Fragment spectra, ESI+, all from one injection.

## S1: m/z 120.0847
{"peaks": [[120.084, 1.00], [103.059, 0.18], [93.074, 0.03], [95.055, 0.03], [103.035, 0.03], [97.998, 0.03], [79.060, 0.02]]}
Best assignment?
Best ion formula, uncertain: C5H14NS+. Observed at 0.5 min.
Peaks:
103.059 C5H11S+
120.084 C5H14NS+ precursor

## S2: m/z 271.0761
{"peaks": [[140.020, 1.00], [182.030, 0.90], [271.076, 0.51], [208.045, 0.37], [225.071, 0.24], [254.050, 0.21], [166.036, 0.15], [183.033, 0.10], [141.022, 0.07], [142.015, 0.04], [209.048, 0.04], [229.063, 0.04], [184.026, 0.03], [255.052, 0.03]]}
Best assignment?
Ion formula C11H15N2O4S+; adduct and structure open. A better scan would help confirm this. Much of the strong signal is not assigned to this ion. Observed at 0.6 min.

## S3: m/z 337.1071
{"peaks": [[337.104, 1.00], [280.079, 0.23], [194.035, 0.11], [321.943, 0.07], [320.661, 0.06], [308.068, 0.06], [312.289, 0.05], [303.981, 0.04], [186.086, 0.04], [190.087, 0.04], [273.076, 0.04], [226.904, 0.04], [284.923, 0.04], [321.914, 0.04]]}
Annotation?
Best ion formula, uncertain: C18H18NaO5+. This ion alone may not settle the call. Observed at 0.6 min.

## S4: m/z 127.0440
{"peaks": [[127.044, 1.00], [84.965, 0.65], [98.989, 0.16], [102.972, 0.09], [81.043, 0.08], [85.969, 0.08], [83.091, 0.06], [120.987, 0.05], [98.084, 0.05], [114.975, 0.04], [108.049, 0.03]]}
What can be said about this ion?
Reads as inorganic or metal-containing ion. Observed at 0.7 min.

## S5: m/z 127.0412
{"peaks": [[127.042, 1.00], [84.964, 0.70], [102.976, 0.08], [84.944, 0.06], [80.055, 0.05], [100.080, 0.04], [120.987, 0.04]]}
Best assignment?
Reads as inorganic or metal-containing ion. Observed at 1.3 min.

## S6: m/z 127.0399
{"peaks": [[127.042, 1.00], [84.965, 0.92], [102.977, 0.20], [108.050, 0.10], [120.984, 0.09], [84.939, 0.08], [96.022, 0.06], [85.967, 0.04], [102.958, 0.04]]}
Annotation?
Reads as inorganic or metal-containing ion. Observed at 1.4 min.

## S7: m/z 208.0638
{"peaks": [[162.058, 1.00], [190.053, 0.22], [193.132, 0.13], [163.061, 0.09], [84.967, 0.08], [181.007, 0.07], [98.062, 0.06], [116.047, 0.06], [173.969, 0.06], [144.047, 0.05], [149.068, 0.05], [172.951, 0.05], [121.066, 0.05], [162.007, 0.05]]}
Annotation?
Likely formula C7H13NO4S ([M+H]+, ion C7H14NO4S+). Likely class: Carboxylic acids and derivatives. A better scan would help confirm this. Observed at 1.5 min.
Peaks:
144.047 C6H10NOS+
162.058 C6H12NO2S+
190.053 C7H12NO3S+

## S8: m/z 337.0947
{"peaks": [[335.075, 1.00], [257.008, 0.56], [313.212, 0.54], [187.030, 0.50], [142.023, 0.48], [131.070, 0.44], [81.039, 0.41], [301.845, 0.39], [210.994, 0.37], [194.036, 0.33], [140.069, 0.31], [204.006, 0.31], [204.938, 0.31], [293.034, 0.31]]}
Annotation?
Best ion formula, uncertain: C16H18ClN2O4+. A better scan would help confirm this. Observed at 1.6 min.

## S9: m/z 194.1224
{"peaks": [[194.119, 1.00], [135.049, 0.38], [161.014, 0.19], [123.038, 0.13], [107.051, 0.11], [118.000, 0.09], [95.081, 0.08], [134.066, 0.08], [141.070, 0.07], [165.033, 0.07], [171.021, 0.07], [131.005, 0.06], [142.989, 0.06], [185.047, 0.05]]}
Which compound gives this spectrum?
Neutral losses: C3H9N to 135.049. Observed at 1.7 min.

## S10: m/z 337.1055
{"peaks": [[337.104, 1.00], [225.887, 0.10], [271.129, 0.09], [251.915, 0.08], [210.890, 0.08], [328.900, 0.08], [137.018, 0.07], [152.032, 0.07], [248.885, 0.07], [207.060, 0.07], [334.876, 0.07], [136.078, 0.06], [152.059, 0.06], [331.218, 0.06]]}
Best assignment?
Best ion formula, uncertain: C18H18NaO5+. This ion alone may not settle the call. Observed at 1.7 min.

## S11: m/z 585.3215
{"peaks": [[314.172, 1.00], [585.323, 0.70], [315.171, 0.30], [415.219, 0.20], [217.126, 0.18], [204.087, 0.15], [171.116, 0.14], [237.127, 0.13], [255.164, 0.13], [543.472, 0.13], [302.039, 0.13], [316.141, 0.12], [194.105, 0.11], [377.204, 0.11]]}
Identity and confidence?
Likely formula C26H44N6O9 ([M+H]+, ion C26H45N6O9+). Likely class: Polypeptides. A better scan would help confirm this. Observed at 1.9 min.
Peaks:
171.116 C13H15+
194.105 C8H12N5O+
237.127 C17H17O+
314.172 C14H24N3O5+
315.171 C18H23N2O3+
377.204 C15H29N4O7+
415.219 C18H31N4O7+
585.323 C26H45N6O9+ precursor
Ranked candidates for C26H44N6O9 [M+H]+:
CC(N)C(=O)NC(C(=O)NC(C(=O)N1CCCC1C(=O)N1CCCC1C(=O)NC(C(=O)O)C(C)O)C(C)O)C(C)C (in silico): 11%
something else: 89%

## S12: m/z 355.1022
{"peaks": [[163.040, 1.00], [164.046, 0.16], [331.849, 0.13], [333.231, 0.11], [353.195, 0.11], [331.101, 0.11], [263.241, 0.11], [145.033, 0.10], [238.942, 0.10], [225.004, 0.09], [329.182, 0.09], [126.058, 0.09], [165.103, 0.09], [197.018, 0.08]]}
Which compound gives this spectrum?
Ion formula C16H19O9+; adduct and structure open. Observed at 1.9 min.

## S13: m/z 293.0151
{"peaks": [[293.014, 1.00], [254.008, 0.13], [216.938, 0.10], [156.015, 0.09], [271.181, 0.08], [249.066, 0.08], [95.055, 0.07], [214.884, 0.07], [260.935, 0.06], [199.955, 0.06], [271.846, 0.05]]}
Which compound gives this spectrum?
Best ion formula, uncertain: C9H10N4NaO2S2+. A better scan would help confirm this. Observed at 2.2 min.

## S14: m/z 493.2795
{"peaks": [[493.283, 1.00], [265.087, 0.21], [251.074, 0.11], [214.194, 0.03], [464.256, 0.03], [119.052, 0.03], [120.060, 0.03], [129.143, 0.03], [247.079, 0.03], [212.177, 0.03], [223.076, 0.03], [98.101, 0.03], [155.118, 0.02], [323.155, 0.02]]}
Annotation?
Tentatively O=C1C2c3cc(ccc3OC2c2ccc(O)cc2)C2CC(O)=NCCCN1CCCCNCCCN2 or a related isomer (C28H36N4O4, [M+H]+). A better scan would help confirm this. Observed at 2.4 min.
Peaks:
155.118 C8H15N2O+
223.076 C15H11O2+
265.087 C17H13O3+
464.256 C27H34N3O4+
493.283 C28H37N4O4+ precursor
Ranked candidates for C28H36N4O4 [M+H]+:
O=C1C2c3cc(ccc3OC2c2ccc(O)cc2)C2CC(O)=NCCCN1CCCCNCCCN2: 34%
O=C1CC2NCCCNCCCCN(CCCN1)C(=O)C1c3c(cccc32)OC1c1ccc(O)cc1: 10%
O=C1CC2NCCCNCCCCN(CCCN1)C(=O)C=Cc1ccc(O)c(c1)Oc1ccc2cc1: 5%
something else: 51%

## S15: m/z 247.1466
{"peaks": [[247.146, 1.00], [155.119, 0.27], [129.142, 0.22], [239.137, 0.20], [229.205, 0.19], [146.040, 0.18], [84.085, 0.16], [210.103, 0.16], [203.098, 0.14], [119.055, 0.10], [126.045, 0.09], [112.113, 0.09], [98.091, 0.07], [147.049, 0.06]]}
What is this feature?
Unknown. Observed at 2.5 min.

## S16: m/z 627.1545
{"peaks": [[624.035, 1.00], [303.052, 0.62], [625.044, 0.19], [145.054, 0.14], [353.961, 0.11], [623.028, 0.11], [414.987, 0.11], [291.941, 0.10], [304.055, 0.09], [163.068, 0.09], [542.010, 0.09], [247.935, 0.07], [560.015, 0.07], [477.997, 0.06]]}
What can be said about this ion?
Ion formula C27H31O17+; adduct and structure open. A better scan would help confirm this. Much of the strong signal is not assigned to this ion. Observed at 2.5 min.

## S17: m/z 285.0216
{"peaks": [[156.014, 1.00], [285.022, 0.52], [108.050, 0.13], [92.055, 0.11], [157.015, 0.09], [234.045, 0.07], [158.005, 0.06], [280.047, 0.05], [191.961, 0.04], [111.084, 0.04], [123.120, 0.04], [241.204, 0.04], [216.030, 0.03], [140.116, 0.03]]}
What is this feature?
Ion formula C10H10ClN4O2S+; adduct and structure open. A better scan would help confirm this. Much of the strong signal is not assigned to this ion. Observed at 2.5 min.

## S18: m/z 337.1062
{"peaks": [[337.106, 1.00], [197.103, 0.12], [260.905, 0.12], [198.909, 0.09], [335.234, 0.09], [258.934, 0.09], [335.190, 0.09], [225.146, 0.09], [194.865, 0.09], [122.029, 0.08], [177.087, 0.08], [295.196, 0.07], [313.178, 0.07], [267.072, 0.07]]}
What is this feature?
Ion formula C18H18NaO5+; adduct and structure open. This ion alone may not settle the call. Observed at 2.7 min.

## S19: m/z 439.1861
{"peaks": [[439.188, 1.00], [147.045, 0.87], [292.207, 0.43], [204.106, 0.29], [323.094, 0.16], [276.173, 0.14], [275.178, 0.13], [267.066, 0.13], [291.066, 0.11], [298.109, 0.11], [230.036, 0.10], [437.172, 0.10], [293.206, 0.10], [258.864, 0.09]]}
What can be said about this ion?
Best ion formula, uncertain: C24H27N2O6+. A better scan would help confirm this. Observed at 2.7 min.
Peaks:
147.045 C9H7O2+
267.066 C16H11O4+
291.066 C18H11O4+
292.207 C21H26N+
298.109 C17H16NO4+
439.188 C24H27N2O6+ precursor

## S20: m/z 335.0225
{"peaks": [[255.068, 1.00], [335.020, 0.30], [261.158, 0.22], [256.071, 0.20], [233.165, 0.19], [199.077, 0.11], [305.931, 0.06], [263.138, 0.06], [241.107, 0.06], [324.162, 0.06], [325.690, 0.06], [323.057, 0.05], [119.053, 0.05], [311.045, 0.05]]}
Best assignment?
Best ion formula, uncertain: C15H11O7S+. A better scan would help confirm this. Much of the strong signal is not assigned to this ion. Observed at 2.8 min.

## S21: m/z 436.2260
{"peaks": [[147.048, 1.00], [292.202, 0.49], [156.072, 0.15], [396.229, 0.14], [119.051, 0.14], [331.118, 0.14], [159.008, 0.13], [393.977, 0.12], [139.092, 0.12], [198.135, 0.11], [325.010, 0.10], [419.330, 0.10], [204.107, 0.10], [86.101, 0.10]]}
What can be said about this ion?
Ion formula C25H30N3O4+; adduct and structure open. A better scan would help confirm this. Much of the strong signal is not assigned to this ion. Observed at 2.8 min.

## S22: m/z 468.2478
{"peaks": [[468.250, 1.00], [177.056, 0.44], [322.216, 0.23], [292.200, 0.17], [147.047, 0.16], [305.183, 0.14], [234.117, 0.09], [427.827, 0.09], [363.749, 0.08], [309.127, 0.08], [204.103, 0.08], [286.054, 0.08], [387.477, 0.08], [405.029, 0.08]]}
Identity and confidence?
Likely formula C26H33N3O5 ([M+H]+, ion C26H34N3O5+). Observed at 2.8 min.

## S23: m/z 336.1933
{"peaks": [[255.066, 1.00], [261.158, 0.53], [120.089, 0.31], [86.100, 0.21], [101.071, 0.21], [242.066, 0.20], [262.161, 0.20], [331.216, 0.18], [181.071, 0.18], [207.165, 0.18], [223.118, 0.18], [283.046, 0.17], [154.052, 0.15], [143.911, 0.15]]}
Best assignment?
Best ion formula, uncertain: C17H26N3O4+. A better scan would help confirm this. Much of the strong signal is not assigned to this ion. Observed at 2.8 min.

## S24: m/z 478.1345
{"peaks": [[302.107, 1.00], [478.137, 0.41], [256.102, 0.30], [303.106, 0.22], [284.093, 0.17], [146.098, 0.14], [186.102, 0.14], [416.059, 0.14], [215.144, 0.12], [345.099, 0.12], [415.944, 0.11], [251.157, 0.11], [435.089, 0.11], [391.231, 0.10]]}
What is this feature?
Ion formula C22H24NO11+; adduct and structure open. A better scan would help confirm this. Observed at 2.9 min.

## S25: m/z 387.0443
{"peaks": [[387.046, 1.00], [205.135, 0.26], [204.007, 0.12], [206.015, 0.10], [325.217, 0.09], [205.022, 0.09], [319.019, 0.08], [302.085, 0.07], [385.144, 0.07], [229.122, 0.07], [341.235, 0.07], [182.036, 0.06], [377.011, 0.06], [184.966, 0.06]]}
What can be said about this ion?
Ion formula C16H16N2NaO4S2+; adduct and structure open. This ion alone may not settle the call. Observed at 3.0 min.

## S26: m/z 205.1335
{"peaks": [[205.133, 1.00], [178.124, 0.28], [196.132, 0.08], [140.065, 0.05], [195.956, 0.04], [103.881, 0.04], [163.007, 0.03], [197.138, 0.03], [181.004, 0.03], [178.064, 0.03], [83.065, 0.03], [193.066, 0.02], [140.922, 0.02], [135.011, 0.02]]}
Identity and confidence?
Best ion formula, uncertain: C12H17N2O+. A better scan would help confirm this. Observed at 3.0 min.

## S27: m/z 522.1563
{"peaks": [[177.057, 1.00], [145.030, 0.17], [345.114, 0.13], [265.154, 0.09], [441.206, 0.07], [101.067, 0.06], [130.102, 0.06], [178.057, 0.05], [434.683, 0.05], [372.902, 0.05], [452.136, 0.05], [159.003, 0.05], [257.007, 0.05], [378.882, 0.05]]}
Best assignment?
Best ion formula, uncertain: C24H28NO12+. A better scan would help confirm this. Observed at 3.1 min.
Peaks:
345.114 C22H17O4+

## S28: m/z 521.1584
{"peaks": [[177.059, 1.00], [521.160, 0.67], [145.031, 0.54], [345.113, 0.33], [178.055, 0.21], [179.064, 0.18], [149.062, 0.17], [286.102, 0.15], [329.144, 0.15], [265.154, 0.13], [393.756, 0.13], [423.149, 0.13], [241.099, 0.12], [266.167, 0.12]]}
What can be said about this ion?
Likely formula C24H28N2O9S ([M+H]+, ion C24H29N2O9S+). A better scan would help confirm this. Observed at 3.1 min.
Peaks:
145.031 C6H9O2S+
149.062 C6H13O2S+
177.059 C7H13O3S+
178.055 C6H12NO3S+
265.154 C14H21N2O3+
423.149 C21H27O7S+
521.160 C24H29N2O9S+ precursor

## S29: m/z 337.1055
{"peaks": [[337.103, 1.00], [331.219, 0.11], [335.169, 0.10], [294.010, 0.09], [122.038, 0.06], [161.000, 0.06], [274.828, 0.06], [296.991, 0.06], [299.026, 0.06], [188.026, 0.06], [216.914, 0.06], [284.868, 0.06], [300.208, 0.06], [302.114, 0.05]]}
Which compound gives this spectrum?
Best ion formula, uncertain: C18H18NaO5+. This ion alone may not settle the call. Observed at 3.3 min.

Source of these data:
Organism or sample type: Homo sapiens
Acquired on: impact
Clinical group: healthy
Method: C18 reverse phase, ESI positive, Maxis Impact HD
Material: feces
Time: day 12
Extract: ethanol-water (9:1)
Study: Malawi Legume Study
MassIVE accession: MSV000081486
